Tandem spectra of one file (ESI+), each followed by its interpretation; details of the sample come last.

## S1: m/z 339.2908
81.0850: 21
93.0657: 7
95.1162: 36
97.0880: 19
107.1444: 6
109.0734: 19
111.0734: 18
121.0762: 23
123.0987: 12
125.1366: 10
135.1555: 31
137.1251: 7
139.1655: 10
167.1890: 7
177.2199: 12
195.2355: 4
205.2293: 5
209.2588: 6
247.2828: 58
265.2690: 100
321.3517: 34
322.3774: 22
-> Tentative composition C21H39O3+. This scan alone may not settle the call. Much of the strong signal is not assigned to this ion. tR 947 s.

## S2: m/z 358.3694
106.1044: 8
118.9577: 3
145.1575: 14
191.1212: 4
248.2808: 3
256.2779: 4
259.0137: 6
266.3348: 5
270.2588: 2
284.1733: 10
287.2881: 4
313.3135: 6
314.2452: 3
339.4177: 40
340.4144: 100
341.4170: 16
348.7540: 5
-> Tentative composition C22H48NO2+. tR 947 s.

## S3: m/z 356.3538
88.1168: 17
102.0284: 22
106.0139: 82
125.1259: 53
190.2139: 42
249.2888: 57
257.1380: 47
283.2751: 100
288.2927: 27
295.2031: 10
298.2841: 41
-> Tentative composition C22H46NO2+. Much of the strong signal is not assigned to this ion. tR 941 s.

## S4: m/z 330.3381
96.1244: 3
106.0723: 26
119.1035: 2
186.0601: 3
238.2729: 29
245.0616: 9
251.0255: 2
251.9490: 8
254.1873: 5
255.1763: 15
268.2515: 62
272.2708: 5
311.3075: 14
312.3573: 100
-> Tentative composition C20H44NO2+. Much of the strong signal is not assigned to this ion. tR 937 s.

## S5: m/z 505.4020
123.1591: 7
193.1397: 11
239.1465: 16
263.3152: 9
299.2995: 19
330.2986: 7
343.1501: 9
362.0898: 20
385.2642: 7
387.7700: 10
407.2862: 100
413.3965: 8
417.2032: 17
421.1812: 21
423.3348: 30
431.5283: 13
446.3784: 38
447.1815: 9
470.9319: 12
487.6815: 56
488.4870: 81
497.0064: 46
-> Tentative composition C30H53N2O4+. This scan alone may not settle the call. Much of the strong signal is not assigned to this ion. tR 939 s.

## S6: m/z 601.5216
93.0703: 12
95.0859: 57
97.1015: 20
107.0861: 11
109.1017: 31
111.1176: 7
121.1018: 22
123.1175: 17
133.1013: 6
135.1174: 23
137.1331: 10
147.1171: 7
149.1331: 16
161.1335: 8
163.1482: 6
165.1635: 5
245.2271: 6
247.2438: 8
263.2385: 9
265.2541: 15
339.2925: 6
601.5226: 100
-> Likely formula C39H70O5 ([M+H-H2O]+, ion C39H69O4+). Confidence 0.83. tR 944 s.
Peak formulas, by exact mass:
- 93.0703: C7H9+
- 95.0859: C7H11+
- 97.1015: C7H13+
- 107.0861: C8H11+
- 109.1017: C8H13+
- 111.1176: C8H15+
- 121.1018: C9H13+
- 123.1175: C9H15+
- 133.1013: C10H13+
- 135.1174: C10H15+
- 137.1331: C10H17+
- 147.1171: C11H15+
- 149.1331: C11H17+
- 161.1335: C12H17+
- 163.1482: C12H19+
- 245.2271: C18H29+
- 247.2438: C18H31+
- 263.2385: C18H31O+
- 265.2541: C18H33O+
- 601.5226: C39H69O4+ (precursor)

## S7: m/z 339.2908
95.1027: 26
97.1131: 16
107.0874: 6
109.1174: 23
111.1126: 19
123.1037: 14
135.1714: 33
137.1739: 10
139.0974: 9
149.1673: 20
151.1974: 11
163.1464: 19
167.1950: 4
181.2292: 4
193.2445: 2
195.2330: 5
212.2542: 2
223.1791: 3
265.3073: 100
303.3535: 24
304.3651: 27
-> Composition C21H39O3+; not identified further. This scan alone may not settle the call. Much of the strong signal is not assigned to this ion. tR 937 s.

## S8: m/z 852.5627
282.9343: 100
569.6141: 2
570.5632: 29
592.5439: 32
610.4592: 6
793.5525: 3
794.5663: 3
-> Tentative composition C43H83NO13P+. This scan alone may not settle the call. tR 942 s.

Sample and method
Species: Homo sapiens
MS platform: LTQ Orbitrap Velos
Time: 48 h
Material: cells
Strain: HEK293T
Treatment: viral protein orf6 plasmid
Study: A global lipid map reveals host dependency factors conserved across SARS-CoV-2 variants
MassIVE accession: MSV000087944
